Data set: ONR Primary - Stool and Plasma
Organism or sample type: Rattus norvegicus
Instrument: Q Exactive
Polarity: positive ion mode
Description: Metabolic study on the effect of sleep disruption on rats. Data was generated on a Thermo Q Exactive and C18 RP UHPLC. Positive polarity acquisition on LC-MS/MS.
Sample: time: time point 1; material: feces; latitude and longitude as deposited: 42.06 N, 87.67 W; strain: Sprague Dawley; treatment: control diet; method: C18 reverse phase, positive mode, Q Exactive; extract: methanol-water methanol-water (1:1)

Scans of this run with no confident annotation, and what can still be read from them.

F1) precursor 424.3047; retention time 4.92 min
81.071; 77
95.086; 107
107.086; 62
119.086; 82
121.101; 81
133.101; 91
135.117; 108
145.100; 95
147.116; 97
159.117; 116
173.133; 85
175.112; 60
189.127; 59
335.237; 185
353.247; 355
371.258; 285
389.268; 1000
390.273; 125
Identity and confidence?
Likely CC(CCC(=O)O)C1CCC2C3C(=O)C(O)C4CC(O)CCC4(C)C3CCC12C or a close isomer (C24H38O5, [M+NH4]+). Class: Steroids and steroid derivatives. Estimated probability 0.74.
Possible structures for C24H38O5 [M+NH4]+ (probability): CC(CCC(=O)O)C1CCC2C3C(=O)C(O)C4CC(O)CCC4(C)C3CCC12C (0.14); other (0.86)
Assigned peaks: m/z 81.071 C6H9+; m/z 95.086 C7H11+; m/z 107.086 C8H11+; m/z 119.086 C9H11+; m/z 121.101 C9H13+; m/z 133.101 C10H13+; m/z 135.117 C10H15+; m/z 147.116 C11H15+; m/z 159.117 C12H15+; m/z 173.133 C13H17+; m/z 175.112 C12H15O+; m/z 189.127 C13H17O+; m/z 335.237 C24H31O+; m/z 353.247 C24H33O2+; m/z 371.258 C24H35O3+; m/z 389.268 C24H37O4+

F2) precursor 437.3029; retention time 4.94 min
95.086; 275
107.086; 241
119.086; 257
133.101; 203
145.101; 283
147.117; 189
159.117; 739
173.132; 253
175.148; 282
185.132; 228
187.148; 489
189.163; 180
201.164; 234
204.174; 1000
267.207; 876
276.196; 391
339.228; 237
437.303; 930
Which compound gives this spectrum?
Fragments with one fitting formula: 173.132 C13H17+, 159.117 C12H15+, 147.117 C11H15+, 145.101 C11H13+, 133.101 C10H13+, 119.086 C9H11+, 107.086 C8H11+, 95.086 C7H11+. Formula: undetermined. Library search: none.

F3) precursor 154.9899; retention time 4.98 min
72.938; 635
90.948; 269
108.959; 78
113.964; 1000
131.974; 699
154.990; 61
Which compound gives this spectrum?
Reads as inorganic or metal-containing ion. Estimated probability 0.80.

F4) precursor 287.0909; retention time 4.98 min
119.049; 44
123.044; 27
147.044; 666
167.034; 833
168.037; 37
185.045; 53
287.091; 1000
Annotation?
Likely Sakuranetin, COc1cc(O)c2c(c1)OC(c1ccc(O)cc1)CC2=O (C16H14O5, [M+H]+). Class: Flavonoids. Estimated probability 0.74.
Possible structures for C16H14O5 [M+H]+ (probability): Sakuranetin, COc1cc(O)c2c(c1)OC(c1ccc(O)cc1)CC2=O (0.74); other (0.26)
Assigned peaks: m/z 119.049 C8H7O+; m/z 147.044 C9H7O2+; m/z 167.034 C8H7O4+; m/z 185.045 C8H9O5+; m/z 287.091 C16H15O5+ (precursor)

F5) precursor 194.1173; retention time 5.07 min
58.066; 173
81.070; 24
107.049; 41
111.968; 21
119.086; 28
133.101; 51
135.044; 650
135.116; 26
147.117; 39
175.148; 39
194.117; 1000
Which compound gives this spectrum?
[M]+ of C11H16NO2; best candidate, uncertain: (4-carboxyphenyl)methyl-trimethylazanium, C[N+](C)(C)Cc1ccc(C(=O)O)cc1. Estimated probability 0.56.
Possible structures for C11H16NO2 [M]+ (probability): (4-carboxyphenyl)methyl-trimethylazanium, C[N+](C)(C)Cc1ccc(C(=O)O)cc1 (0.56); (3-carboxyphenyl)methyl-trimethylazanium, C[N+](C)(C)Cc1cccc(C(=O)O)c1 (0.06); other (0.38)
Assigned peaks: m/z 58.066 C3H8N+; m/z 107.049 C7H7O+; m/z 119.086 C9H11+; m/z 133.101 C10H13+; m/z 135.044 C8H7O2+; m/z 194.117 C11H16NO2+ (precursor)

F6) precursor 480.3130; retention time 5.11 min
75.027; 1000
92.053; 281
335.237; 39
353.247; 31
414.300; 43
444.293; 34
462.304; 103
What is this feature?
Tentatively CSCCNC(=O)CCC(C)C1CCC2C3C(=O)CC4CC(O)CCC4(C)C3CC(O)C12C or a related isomer (C27H45NO4S, [M+H]+). Class: Steroids and steroid derivatives. Estimated probability 0.52.
Possible structures for C27H45NO4S [M+H]+ (probability): CSCCNC(=O)CCC(C)C1CCC2C3C(=O)CC4CC(O)CCC4(C)C3CC(O)C12C (0.32); other (0.68)
Assigned peaks: m/z 75.027 C3H7S+; m/z 92.053 C3H10NS+; m/z 414.300 C26H40NO3+; m/z 462.304 C27H44NO3S+

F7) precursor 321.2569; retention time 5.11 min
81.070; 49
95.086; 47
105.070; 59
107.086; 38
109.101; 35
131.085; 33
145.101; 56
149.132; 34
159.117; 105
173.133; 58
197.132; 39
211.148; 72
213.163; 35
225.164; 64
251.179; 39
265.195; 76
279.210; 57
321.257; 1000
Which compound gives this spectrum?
Best ion formula, uncertain: C24H33+. This scan alone may not settle the call. Estimated probability 0.85.
Possible structures for C24H36O2 [M+H-2H2O]+ (probability): CC12CCC(O)CC1=CC(O)C1C2CCC2(C)C(C3=CCCC3)CCC12 (0.26); CC#CC(C)(O)C1CCC2C3CC=C4CC(O)CCC4(C)C3CCC21C (0.05); CC12CCC(C3=CCCC3)CC1=CC(O)C1C2CCC2(C)C(O)CCC12 (0.05); C=CCC1(O)CC2C3CC=C4CC(O)CCC4(C)C3CCC2(C)C1=CC (0.03); other (0.61)
Assigned peaks: m/z 81.070 C6H9+; m/z 95.086 C7H11+; m/z 105.070 C8H9+; m/z 107.086 C8H11+; m/z 109.101 C8H13+; m/z 131.085 C10H11+; m/z 145.101 C11H13+; m/z 149.132 C11H17+; m/z 159.117 C12H15+; m/z 173.133 C13H17+; m/z 197.132 C15H17+; m/z 211.148 C16H19+; m/z 225.164 C17H21+; m/z 265.195 C20H25+; m/z 279.210 C21H27+; m/z 321.257 C24H33+ (precursor)

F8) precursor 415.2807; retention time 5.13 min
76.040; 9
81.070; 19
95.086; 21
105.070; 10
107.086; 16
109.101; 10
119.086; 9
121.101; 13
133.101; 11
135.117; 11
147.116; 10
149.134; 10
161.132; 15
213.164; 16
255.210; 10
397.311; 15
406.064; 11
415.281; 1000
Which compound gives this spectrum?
Tentatively ChenoDeoxyCholic acid, CC(CCC(=O)O)C1CCC2C3C(O)CC4CC(O)CCC4(C)C3CCC12C or a related isomer (C24H40O4, [M+Na]+). Class: Steroids and steroid derivatives. Estimated probability 0.57.
Assigned peaks: m/z 81.070 C6H9+; m/z 95.086 C7H11+; m/z 105.070 C8H9+; m/z 107.086 C8H11+; m/z 109.101 C8H13+; m/z 119.086 C9H11+; m/z 121.101 C9H13+; m/z 133.101 C10H13+; m/z 135.117 C10H15+; m/z 147.116 C11H15+; m/z 149.134 C11H17+; m/z 161.132 C12H17+; m/z 213.164 C16H21+; m/z 255.210 C19H27+; m/z 415.281 C24H40NaO4+ (precursor)

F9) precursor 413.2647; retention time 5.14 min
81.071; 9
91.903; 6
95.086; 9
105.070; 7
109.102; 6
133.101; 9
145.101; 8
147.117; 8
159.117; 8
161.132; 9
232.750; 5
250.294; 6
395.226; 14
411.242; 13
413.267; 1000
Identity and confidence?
The ion is C24H38NaO4+. Class: Steroids and steroid derivatives. This scan alone may not settle the call. Estimated probability 0.94.
Assigned peaks: m/z 81.071 C6H9+; m/z 95.086 C7H11+; m/z 105.070 C8H9+; m/z 109.102 C8H13+; m/z 133.101 C10H13+; m/z 145.101 C11H13+; m/z 147.117 C11H15+; m/z 159.117 C12H15+; m/z 161.132 C12H17+; m/z 413.267 C24H38NaO4+ (precursor)

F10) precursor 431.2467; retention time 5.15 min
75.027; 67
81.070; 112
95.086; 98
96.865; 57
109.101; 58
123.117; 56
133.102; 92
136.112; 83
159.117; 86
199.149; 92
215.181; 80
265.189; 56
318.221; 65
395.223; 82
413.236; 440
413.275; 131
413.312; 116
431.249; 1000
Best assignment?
Fragments with one fitting formula: 159.117 C12H15+, 136.112 C9H14N+, 133.102 C10H13+, 123.117 C9H15+, 109.101 C8H13+, 95.086 C7H11+, 81.070 C6H9+. Formula: undetermined. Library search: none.

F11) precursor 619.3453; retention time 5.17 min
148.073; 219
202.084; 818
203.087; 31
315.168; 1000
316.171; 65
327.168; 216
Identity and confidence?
Likely Stercobilinogen, CCC1C(=O)NC(Cc2[nH]c(Cc3[nH]c(CC4NC(=O)C(C)C4CC)c(C)c3CCC(=O)O)c(CCC(=O)O)c2C)C1C (C33H48N4O6, [M+Na]+). Estimated probability 0.77.
Possible structures for C33H48N4O6 [M+Na]+ (probability): Stercobilinogen, CCC1C(=O)NC(Cc2[nH]c(Cc3[nH]c(CC4NC(=O)C(C)C4CC)c(C)c3CCC(=O)O)c(CCC(=O)O)c2C)C1C (0.77); other (0.23)
Assigned peaks: m/z 148.073 C7H11NNaO+; m/z 202.084 C10H13NNaO2+

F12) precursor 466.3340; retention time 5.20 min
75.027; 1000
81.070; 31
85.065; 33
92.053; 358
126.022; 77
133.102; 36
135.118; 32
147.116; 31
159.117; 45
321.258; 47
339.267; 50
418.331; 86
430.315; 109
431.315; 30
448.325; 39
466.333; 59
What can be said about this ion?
Tentatively CSCCNC(=O)CCC(C)C1CCC2C3CCC4CC(O)CCC4(C)C3CC(O)C12C or a related isomer (C27H47NO3S, [M+H]+). Class: Steroids and steroid derivatives. Estimated probability 0.52.
Possible structures for C27H47NO3S [M+H]+ (probability): CSCCNC(=O)CCC(C)C1CCC2C3CCC4CC(O)CCC4(C)C3CC(O)C12C (0.31); CSCCNC(=O)CCC(C)C1CCC2C3C(O)CC4CC(O)CCC4(C)C3CCC12C (0.19); other (0.50)
Assigned peaks: m/z 75.027 C3H7S+; m/z 92.053 C3H10NS+; m/z 126.022 C2H8NO3S+; m/z 159.117 C12H15+; m/z 321.258 C24H33+; m/z 418.331 C26H44NO3+; m/z 430.315 C27H44NOS+; m/z 466.333 C27H48NO3S+ (precursor)

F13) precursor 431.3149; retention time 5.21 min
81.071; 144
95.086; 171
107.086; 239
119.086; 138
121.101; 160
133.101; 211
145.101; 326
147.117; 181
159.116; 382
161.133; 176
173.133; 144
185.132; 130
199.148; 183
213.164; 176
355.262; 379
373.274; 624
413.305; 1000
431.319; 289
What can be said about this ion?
Likely CC(CCCC(CO)C(=O)O)C1CCC2C3C(O)CC4CC(O)CCC4(C)C3CC(O)C12C or a close isomer (C27H46O6, [M+H-2H2O]+). Class: Steroids and steroid derivatives. Estimated probability 0.88.
Possible structures for C27H46O6 [M+H-2H2O]+ (probability): CC(CCCC(CO)C(=O)O)C1CCC2C3C(O)CC4CC(O)CCC4(C)C3CC(O)C12C (0.31); CC(CCC(O)C(C)C(=O)O)C1CCC2C3C(O)CC4CC(O)CCC4(C)C3CC(O)C12C (0.07); CC(CC(O)CC(C)C1CCC2C3C(O)CC4CC(O)CCC4(C)C3CC(O)C12C)C(=O)O (0.04); other (0.58)
Assigned peaks: m/z 81.071 C6H9+; m/z 95.086 C7H11+; m/z 107.086 C8H11+; m/z 119.086 C9H11+; m/z 121.101 C9H13+; m/z 133.101 C10H13+; m/z 145.101 C11H13+; m/z 147.117 C11H15+; m/z 159.116 C12H15+; m/z 161.133 C12H17+; m/z 173.133 C13H17+; m/z 185.132 C14H17+; m/z 199.148 C15H19+; m/z 213.164 C16H21+; m/z 373.274 C24H37O3+; m/z 413.305 C27H41O3+; m/z 431.319 C27H43O4+ (precursor)

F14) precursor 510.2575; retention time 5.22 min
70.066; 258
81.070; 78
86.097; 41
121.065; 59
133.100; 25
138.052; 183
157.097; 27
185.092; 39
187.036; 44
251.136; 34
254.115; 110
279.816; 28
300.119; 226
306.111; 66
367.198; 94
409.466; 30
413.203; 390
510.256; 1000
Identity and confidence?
Likely formula C26H37N3O6 ([M+Na]+, ion C26H37N3NaO6+). Estimated probability 0.71.
Assigned peaks: m/z 70.066 C4H8N+; m/z 81.070 C6H9+; m/z 86.097 C5H12N+; m/z 121.065 C8H9O+; m/z 138.052 C5H9NNaO2+; m/z 157.097 C7H13N2O2+; m/z 185.092 C8H13N2O3+; m/z 300.119 C12H18N3O6+; m/z 306.111 C17H17NNaO3+; m/z 510.256 C26H37N3NaO6+ (precursor)

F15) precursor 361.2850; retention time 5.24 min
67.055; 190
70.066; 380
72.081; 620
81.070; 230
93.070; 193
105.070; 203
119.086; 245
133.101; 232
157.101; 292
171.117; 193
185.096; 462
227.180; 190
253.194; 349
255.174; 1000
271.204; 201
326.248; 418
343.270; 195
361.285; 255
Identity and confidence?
Precursor loses H2O + NH3 to 326.248. Ranked ion formulas (unconfirmed): C22H37N2O2+ 0.84. The first would be C22H36N2O2 as [M+H]+. Assuming C22H37N2O2+: fragments: 326.248 C22H32NO+, 227.180 C17H23+, 185.096 C13H13O+, 171.117 C13H15+, 157.101 C12H13+, 133.101 C10H13+, 119.086 C9H11+, 105.070 C8H9+, 93.070 C7H9+, 81.070 C6H9+, 72.081 C4H10N+, 70.066 C4H8N+, 67.055 C5H7+. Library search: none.

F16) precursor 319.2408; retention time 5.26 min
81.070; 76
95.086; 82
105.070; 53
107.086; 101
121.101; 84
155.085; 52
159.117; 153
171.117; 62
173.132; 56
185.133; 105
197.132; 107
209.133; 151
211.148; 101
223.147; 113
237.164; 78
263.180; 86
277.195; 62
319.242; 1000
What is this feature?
Best ion formula, uncertain: C24H31+. Estimated probability 0.77.
Assigned peaks: m/z 81.070 C6H9+; m/z 95.086 C7H11+; m/z 105.070 C8H9+; m/z 107.086 C8H11+; m/z 121.101 C9H13+; m/z 155.085 C12H11+; m/z 159.117 C12H15+; m/z 171.117 C13H15+; m/z 185.133 C14H17+; m/z 197.132 C15H17+; m/z 209.133 C16H17+; m/z 211.148 C16H19+; m/z 223.147 C17H19+; m/z 237.164 C18H21+; m/z 263.180 C20H23+; m/z 277.195 C21H25+; m/z 319.242 C24H31+ (precursor)

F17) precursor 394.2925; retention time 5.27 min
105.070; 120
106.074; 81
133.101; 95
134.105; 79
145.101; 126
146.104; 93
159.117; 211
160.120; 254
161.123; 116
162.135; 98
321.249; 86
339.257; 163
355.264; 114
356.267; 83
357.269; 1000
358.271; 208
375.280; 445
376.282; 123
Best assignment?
Fragments with one fitting formula: 159.117 C12H15+, 145.101 C11H13+, 133.101 C10H13+, 105.070 C8H9+. Formula: undetermined. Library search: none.

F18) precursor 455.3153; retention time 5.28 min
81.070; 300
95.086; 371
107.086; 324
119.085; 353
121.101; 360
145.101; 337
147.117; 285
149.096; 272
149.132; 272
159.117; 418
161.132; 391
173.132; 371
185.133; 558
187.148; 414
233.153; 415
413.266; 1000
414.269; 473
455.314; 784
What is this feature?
The ion is C29H43O4+. Estimated probability 0.94.
Possible structures for C29H42O4 [M+H]+ (probability): C=C1CCC2(C(=O)O)CCC3(C)C(=CCC4C5(C)CCC(O)C(C)(C=O)C5CCC43C)C2C1 (0.06); C=C1C(O)C(O)CC2(C)C1CCC1(C)C2C=CC2=C3CC(C)(C)CCC3(C(=O)O)CCC21C (0.04); other (0.90)
Assigned peaks: m/z 81.070 C6H9+; m/z 95.086 C7H11+; m/z 107.086 C8H11+; m/z 119.085 C9H11+; m/z 121.101 C9H13+; m/z 145.101 C11H13+; m/z 147.117 C11H15+; m/z 149.096 C10H13O+; m/z 149.132 C11H17+; m/z 159.117 C12H15+; m/z 161.132 C12H17+; m/z 173.132 C13H17+; m/z 185.133 C14H17+; m/z 187.148 C14H19+; m/z 233.153 C15H21O2+; m/z 455.314 C29H43O4+ (precursor)

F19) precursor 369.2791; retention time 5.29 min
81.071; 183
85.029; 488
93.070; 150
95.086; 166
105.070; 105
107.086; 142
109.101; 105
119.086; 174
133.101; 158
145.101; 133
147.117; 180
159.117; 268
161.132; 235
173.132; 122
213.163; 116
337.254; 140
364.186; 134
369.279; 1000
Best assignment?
Likely formula C25H40O4 ([M+H-2H2O]+, ion C25H37O2+). Class: Steroids and steroid derivatives. Estimated probability 0.83.
Assigned peaks: m/z 81.071 C6H9+; m/z 85.029 C4H5O2+; m/z 93.070 C7H9+; m/z 95.086 C7H11+; m/z 105.070 C8H9+; m/z 107.086 C8H11+; m/z 109.101 C8H13+; m/z 119.086 C9H11+; m/z 133.101 C10H13+; m/z 145.101 C11H13+; m/z 147.117 C11H15+; m/z 159.117 C12H15+; m/z 161.132 C12H17+; m/z 173.132 C13H17+; m/z 213.163 C16H21+; m/z 337.254 C24H33O+; m/z 369.279 C25H37O2+ (precursor)

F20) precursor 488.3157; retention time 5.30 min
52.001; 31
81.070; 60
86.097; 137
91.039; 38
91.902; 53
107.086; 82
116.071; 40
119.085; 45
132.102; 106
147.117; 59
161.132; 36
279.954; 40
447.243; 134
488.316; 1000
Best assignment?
Tentatively CSCCNC(=O)CCC(C)C1CCC2C3CCC4CC(O)CCC4(C)C3CC(O)C12C or a related isomer (C27H47NO3S, [M+Na]+). Class: Steroids and steroid derivatives. This ion alone may not settle the call. Estimated probability 0.51.
Assigned peaks: m/z 81.070 C6H9+; m/z 86.097 C5H12N+; m/z 91.039 C3H7O3+; m/z 107.086 C8H11+; m/z 116.071 C5H10NO2+; m/z 119.085 C9H11+; m/z 132.102 C6H14NO2+; m/z 147.117 C11H15+; m/z 488.316 C27H47NNaO3S+ (precursor)

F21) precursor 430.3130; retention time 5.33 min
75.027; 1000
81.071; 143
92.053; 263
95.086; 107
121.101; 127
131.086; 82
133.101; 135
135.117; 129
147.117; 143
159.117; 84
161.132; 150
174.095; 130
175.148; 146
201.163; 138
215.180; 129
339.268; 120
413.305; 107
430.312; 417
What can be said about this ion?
Likely formula C27H47NO3S ([M+H-2H2O]+, ion C27H44NOS+). Estimated probability 0.80.
Possible structures for C27H47NO3S [M+H-2H2O]+ (probability): CSCCNC(=O)CCC(C)C1CCC2C3C(O)CC4CC(O)CCC4(C)C3CCC12C (0.24); CSCCNC(=O)CCC(C)C1CCC2C3CC(O)C4CC(O)CCC4(C)C3CCC12C (in silico) (0.11); CSCCNC(=O)CCC(C)C1CCC2C3CCC4CC(O)CCC4(C)C3CC(O)C12C (0.04); other (0.61)
Assigned peaks: m/z 75.027 C3H7S+; m/z 81.071 C6H9+; m/z 92.053 C3H10NS+; m/z 95.086 C7H11+; m/z 121.101 C9H13+; m/z 131.086 C10H11+; m/z 133.101 C10H13+; m/z 135.117 C10H15+; m/z 147.117 C11H15+; m/z 159.117 C12H15+; m/z 161.132 C12H17+; m/z 174.095 C8H16NOS+; m/z 175.148 C13H19+; m/z 201.163 C15H21+; m/z 215.180 C16H23+; m/z 339.268 C24H35O+; m/z 430.312 C27H44NOS+ (precursor)

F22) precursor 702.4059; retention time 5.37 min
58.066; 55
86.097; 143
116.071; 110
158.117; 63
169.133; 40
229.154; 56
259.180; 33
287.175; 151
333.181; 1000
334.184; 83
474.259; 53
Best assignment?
Likely formula C36H55N5O9 ([M+H]+, ion C36H56N5O9+). Class: Carboxylic acids and derivatives. Estimated probability 0.74.
Assigned peaks: m/z 58.066 C3H8N+; m/z 86.097 C5H12N+; m/z 116.071 C5H10NO2+; m/z 158.117 C8H16NO2+; m/z 169.133 C9H17N2O+; m/z 229.154 C11H21N2O3+; m/z 287.175 C17H23N2O2+; m/z 333.181 C18H25N2O4+; m/z 474.259 C25H36N3O6+

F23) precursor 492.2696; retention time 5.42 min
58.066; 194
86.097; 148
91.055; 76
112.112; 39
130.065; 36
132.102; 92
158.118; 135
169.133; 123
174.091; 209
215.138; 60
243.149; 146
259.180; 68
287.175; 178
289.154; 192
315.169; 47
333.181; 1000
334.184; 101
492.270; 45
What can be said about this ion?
Best ion formula, uncertain: C25H38N3O7+. Estimated probability 0.52.
Assigned peaks: m/z 58.066 C3H8N+; m/z 86.097 C5H12N+; m/z 91.055 C7H7+; m/z 132.102 C6H14NO2+; m/z 158.118 C8H16NO2+; m/z 169.133 C9H17N2O+; m/z 174.091 C11H12NO+; m/z 215.138 C10H19N2O3+; m/z 243.149 C15H19N2O+; m/z 259.180 C16H23N2O+; m/z 287.175 C17H23N2O2+; m/z 333.181 C18H25N2O4+; m/z 492.270 C25H38N3O7+ (precursor)

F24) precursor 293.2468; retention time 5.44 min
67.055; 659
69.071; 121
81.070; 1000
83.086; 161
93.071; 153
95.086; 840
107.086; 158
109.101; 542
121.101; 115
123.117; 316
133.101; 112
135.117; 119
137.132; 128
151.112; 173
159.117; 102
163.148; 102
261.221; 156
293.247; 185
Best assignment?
A weak lead: FA 18:3 methyl ester, C19H32O2, [M+H]+. Estimated probability 0.59.
Assigned peaks: m/z 67.055 C5H7+; m/z 69.071 C5H9+; m/z 81.070 C6H9+; m/z 83.086 C6H11+; m/z 93.071 C7H9+; m/z 95.086 C7H11+; m/z 107.086 C8H11+; m/z 109.101 C8H13+; m/z 121.101 C9H13+; m/z 123.117 C9H15+; m/z 133.101 C10H13+; m/z 135.117 C10H15+; m/z 137.132 C10H17+; m/z 151.112 C10H15O+; m/z 159.117 C12H15+; m/z 163.148 C12H19+; m/z 261.221 C18H29O+; m/z 293.247 C19H33O2+ (precursor)

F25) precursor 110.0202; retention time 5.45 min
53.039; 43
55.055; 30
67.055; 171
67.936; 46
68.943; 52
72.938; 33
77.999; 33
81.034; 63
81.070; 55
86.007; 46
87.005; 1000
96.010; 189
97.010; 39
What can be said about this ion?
Reads as magnesium adduct ion (MgC2H4N3O+). This scan alone may not settle the call. Estimated probability 0.89.
